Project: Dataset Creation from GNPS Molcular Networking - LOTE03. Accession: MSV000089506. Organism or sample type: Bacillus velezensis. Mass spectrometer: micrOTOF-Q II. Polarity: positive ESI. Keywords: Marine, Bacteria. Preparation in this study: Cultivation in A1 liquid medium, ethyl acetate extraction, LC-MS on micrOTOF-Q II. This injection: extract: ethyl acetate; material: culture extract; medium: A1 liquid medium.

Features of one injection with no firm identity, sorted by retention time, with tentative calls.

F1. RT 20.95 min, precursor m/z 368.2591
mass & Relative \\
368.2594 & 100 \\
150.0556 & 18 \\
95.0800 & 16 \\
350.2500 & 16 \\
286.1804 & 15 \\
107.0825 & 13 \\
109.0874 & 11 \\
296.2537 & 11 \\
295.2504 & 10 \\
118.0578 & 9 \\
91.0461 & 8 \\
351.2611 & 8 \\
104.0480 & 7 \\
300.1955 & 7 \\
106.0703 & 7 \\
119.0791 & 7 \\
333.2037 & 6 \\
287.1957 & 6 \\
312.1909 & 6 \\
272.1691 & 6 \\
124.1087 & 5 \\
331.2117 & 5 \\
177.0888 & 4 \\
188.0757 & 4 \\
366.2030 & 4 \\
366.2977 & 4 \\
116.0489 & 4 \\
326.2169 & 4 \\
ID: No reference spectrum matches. No formula scored well. Losses from the precursor: C5H8 to 300.1955.

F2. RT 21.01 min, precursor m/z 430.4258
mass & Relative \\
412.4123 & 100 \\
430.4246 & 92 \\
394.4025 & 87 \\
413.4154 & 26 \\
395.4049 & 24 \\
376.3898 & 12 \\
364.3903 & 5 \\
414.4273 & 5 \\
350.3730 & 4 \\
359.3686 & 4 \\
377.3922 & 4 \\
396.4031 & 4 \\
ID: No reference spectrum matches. Candidate ion formulas, none certain: C26H56NO3+ (score 0.88, explains 38%). Top candidate: [M+H]+ of C26H55NO3. If C26H56NO3+: fragment formulas: 412.4123 C26H54NO2+, 394.4025 C26H52NO+, 359.3686 C26H47+. Losses from the precursor: H2O to 412.4123, 2 H2O to 394.4025.

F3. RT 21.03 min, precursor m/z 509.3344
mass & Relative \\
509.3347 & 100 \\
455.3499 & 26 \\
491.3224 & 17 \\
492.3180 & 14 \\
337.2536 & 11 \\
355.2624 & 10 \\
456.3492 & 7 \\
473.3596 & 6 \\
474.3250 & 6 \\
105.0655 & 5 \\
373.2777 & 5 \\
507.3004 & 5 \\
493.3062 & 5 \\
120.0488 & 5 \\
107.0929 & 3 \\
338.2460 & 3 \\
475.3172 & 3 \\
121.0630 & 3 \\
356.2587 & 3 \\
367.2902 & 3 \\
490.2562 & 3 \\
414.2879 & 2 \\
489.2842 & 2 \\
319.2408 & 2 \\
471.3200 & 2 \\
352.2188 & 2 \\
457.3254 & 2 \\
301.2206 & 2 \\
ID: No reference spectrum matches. No formula scored well. Losses from the precursor: H2O to 491.3224. Fragments with one fitting formula: 105.0655 C3H9N2O2+.

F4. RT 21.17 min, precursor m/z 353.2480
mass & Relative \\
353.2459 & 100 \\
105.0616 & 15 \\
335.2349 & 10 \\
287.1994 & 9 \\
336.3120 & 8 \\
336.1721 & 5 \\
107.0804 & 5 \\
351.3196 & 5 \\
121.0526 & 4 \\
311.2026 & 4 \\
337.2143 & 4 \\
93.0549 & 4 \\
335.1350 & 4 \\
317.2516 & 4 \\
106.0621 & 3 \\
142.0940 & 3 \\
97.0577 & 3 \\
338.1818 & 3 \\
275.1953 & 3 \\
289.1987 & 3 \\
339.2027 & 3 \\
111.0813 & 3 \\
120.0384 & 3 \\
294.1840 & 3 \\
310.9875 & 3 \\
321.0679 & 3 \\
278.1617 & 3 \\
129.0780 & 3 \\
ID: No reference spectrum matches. No formula scored well. Losses from the precursor: H2O to 335.2349. Fragments with one fitting formula: 111.0813 C7H11O+, 107.0804 C3H11N2O2+, 93.0549 C3H9O3+.

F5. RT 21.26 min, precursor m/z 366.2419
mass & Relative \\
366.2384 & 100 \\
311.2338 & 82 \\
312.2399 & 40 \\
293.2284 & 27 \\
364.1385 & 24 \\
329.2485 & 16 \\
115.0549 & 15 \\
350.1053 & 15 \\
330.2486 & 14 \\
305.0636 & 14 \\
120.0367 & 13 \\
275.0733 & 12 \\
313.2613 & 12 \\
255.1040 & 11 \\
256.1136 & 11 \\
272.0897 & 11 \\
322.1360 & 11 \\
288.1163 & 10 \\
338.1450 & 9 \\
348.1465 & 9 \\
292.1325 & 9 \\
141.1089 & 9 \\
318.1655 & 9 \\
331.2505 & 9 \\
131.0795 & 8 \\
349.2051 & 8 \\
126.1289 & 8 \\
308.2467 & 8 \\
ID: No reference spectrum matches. No formula scored well. Fragments with one fitting formula: 126.1289 C8H16N+, 115.0549 C9H7+.

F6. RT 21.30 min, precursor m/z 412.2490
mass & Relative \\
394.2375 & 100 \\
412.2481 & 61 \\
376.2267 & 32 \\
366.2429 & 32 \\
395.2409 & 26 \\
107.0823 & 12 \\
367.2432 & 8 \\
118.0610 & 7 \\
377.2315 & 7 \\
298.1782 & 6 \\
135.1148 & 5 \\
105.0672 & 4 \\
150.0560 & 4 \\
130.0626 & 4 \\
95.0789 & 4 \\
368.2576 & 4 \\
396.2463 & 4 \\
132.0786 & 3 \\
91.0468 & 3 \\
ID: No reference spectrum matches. Candidate ion formulas, none certain: C23H35NNaO4+ (score 0.16, explains 79%). Losses from the precursor: H2O to 394.2375, 2 H2O to 376.2267, CH2O2 to 366.2429.

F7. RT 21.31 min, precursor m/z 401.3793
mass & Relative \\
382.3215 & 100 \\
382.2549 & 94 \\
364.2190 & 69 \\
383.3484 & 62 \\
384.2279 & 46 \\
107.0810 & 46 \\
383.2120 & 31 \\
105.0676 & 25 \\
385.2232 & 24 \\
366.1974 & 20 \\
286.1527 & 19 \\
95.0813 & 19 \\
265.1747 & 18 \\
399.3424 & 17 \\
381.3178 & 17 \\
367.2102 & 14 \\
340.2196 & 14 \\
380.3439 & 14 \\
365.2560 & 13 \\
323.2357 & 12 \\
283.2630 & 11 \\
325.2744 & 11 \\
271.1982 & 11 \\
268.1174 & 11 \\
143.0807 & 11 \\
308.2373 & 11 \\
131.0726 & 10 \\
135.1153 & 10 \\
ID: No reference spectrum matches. No formula scored well. Fragments with one fitting formula: 107.0810 C3H11N2O2+.

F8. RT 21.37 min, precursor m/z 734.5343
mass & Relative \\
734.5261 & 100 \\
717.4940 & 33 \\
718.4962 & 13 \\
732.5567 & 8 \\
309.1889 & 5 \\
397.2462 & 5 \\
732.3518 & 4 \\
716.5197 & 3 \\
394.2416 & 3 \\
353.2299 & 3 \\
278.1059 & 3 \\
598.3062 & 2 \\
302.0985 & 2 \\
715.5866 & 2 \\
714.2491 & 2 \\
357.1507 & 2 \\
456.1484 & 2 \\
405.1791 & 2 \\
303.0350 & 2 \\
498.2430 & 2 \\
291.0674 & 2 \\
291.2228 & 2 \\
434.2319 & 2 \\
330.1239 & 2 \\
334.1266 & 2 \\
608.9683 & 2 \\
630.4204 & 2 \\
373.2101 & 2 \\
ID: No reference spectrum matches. Candidate ion formulas, none certain: C41H72N3O8+ (score 0.13, explains 66%). Losses from the precursor: H2O to 716.5197.

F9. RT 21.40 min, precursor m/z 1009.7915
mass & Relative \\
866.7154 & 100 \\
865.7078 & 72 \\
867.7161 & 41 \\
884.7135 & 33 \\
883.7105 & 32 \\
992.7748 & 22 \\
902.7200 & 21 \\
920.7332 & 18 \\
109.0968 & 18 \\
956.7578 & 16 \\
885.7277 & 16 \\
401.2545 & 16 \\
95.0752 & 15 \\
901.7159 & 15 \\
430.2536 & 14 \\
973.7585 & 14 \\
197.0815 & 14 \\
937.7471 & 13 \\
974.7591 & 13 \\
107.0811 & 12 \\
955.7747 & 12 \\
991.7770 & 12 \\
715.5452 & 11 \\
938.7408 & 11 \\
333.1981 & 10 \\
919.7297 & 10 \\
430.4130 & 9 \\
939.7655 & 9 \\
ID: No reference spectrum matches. No formula scored well. Losses from the precursor: H2O to 991.7770. Fragments with one fitting formula: 107.0811 C3H11N2O2+.

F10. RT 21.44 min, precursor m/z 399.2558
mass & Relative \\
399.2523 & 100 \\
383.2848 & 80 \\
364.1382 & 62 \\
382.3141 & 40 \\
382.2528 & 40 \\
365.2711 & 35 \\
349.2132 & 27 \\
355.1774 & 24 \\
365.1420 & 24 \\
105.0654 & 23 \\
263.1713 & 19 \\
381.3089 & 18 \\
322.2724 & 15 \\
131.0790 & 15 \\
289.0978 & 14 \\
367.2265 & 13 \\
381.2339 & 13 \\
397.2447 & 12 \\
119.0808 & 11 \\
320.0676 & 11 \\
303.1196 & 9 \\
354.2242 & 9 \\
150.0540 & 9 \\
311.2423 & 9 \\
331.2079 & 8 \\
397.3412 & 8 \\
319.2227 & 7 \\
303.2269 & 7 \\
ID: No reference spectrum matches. No formula scored well. Losses from the precursor: CH4O to 367.2265. Fragments with one fitting formula: 119.0808 C4H11N2O2+, 105.0654 C3H9N2O2+.

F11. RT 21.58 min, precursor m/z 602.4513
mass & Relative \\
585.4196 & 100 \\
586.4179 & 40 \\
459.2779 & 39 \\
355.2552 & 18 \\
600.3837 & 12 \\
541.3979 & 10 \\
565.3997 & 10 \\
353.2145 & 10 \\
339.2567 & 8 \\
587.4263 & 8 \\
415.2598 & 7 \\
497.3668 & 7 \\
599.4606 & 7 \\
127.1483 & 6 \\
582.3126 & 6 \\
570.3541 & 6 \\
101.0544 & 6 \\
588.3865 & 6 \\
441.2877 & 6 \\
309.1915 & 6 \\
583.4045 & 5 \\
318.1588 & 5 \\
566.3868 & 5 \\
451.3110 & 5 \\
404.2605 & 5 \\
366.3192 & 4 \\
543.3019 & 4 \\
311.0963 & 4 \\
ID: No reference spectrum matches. No formula scored well. Losses from the precursor: NH3 to 585.4196. Fragments with one fitting formula: 127.1483 C9H19+.

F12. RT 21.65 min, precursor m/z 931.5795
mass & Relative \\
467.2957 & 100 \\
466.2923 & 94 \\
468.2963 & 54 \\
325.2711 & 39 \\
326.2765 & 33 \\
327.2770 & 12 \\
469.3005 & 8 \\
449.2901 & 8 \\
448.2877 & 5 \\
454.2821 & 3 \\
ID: Best ion formula, uncertain: C44H89N2O14P2+. (p = 0.81)

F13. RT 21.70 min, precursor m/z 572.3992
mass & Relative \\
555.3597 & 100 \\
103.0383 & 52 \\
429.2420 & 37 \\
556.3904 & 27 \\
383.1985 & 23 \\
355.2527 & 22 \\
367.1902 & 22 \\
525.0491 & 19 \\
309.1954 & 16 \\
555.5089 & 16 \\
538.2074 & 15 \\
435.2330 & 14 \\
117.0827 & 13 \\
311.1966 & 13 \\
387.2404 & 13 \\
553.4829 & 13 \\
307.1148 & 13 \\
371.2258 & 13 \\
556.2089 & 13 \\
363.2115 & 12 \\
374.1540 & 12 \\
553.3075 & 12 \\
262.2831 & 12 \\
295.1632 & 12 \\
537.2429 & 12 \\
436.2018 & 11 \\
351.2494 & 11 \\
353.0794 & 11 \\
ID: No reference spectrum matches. No formula scored well. Fragments with one fitting formula: 103.0383 C4H7O3+.

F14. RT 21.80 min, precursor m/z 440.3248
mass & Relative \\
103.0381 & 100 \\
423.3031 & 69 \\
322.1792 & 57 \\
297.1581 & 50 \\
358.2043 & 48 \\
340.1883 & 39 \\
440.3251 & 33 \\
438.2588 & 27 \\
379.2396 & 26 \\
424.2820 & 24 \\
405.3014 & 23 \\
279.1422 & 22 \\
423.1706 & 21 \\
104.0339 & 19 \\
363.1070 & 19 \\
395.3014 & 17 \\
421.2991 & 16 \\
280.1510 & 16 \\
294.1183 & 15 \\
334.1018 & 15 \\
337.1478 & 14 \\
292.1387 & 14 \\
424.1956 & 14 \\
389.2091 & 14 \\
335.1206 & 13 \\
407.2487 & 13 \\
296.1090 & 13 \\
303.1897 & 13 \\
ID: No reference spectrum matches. No formula scored well. Losses from the precursor: CH3NO to 395.3014. Fragments with one fitting formula: 104.0339 C3H6NO3+, 103.0381 C4H7O3+.

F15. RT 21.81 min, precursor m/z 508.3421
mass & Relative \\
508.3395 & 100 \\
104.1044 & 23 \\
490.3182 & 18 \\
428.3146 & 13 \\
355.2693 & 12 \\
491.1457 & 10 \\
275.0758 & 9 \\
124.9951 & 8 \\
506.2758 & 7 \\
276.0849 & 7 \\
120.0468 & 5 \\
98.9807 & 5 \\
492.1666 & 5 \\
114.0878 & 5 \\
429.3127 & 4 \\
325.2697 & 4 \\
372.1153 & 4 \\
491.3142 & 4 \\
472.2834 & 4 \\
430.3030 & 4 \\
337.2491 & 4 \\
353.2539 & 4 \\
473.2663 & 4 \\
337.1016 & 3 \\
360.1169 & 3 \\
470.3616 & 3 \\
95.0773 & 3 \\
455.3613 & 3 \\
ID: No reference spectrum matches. No formula scored well. Losses from the precursor: NH3 to 491.3142.
